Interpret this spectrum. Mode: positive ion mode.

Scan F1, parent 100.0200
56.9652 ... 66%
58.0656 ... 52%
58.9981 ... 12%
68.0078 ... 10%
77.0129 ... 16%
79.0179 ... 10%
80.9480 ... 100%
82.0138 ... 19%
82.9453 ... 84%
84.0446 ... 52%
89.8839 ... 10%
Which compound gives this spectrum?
No confident formula. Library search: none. Eluted at 0.2 min.

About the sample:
Species: Mus musculus
Acquired on: Q Exactive
Study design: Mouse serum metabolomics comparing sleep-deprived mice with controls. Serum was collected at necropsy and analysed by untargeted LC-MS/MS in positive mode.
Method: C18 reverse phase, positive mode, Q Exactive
Extract: methanol-water (4:1)
Material: serum
Strain: C57BL/6N
Treatment: sleep deprivation
Dataset: ONR Primary - plasma
MassIVE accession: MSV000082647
